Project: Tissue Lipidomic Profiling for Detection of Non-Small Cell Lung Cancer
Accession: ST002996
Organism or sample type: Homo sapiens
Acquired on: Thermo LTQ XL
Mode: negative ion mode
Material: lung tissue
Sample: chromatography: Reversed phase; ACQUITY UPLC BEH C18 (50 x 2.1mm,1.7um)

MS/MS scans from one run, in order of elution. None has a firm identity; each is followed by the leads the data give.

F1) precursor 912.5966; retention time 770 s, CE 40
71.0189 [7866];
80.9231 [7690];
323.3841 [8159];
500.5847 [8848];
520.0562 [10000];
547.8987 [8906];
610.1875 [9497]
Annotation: Tentative composition C49H87NO12P-. A better scan would help confirm this. Much of the strong signal is not assigned to this ion.

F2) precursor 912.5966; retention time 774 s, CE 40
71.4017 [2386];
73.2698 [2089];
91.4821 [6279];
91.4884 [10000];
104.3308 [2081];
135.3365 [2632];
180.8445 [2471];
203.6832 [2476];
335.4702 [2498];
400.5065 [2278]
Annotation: Tentative composition C49H87NO12P-. A better scan would help confirm this. Much of the strong signal is not assigned to this ion.

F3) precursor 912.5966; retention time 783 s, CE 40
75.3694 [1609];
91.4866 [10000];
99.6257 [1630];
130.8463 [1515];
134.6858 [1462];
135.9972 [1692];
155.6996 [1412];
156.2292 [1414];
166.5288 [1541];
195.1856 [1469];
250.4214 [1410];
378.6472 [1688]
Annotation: Tentative composition C49H87NO12P-. A better scan would help confirm this. Much of the strong signal is not assigned to this ion.

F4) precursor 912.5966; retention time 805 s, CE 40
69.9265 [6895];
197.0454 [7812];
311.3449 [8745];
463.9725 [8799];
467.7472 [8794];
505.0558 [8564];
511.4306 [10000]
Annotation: Tentative composition C49H87NO12P-. A better scan would help confirm this. Much of the strong signal is not assigned to this ion. The spectrum may be mixed.

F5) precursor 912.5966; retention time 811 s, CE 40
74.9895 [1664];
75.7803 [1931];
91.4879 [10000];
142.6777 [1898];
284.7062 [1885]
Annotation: Tentative composition C49H87NO12P-. A better scan would help confirm this. Much of the strong signal is not assigned to this ion. The spectrum may be mixed.

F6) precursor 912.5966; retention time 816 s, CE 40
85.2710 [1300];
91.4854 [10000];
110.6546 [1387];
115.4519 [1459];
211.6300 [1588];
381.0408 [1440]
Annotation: Tentative composition C49H87NO12P-. This ion alone may not settle the call. Much of the strong signal is not assigned to this ion. The spectrum may be mixed.

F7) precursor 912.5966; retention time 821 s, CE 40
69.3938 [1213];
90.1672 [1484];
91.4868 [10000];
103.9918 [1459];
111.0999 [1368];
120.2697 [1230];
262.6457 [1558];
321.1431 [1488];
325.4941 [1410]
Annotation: Tentative composition C49H87NO12P-. This ion alone may not settle the call. Much of the strong signal is not assigned to this ion.

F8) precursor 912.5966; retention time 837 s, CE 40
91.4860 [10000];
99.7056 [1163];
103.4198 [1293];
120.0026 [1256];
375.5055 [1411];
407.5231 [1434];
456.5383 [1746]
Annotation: Tentative composition C49H87NO12P-. A better scan would help confirm this. Much of the strong signal is not assigned to this ion.

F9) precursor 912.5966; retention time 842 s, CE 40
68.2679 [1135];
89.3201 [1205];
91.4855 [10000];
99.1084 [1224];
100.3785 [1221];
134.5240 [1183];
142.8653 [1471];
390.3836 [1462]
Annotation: Tentative composition C49H87NO12P-. A better scan would help confirm this. Much of the strong signal is not assigned to this ion.

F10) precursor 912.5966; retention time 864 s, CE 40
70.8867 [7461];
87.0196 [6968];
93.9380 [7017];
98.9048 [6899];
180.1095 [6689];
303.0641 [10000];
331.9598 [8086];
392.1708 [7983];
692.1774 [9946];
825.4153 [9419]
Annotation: A weak lead: PS 41:4, C47H84NO10P, [M+CH3COO]-. Much of the strong signal is not assigned to this ion.
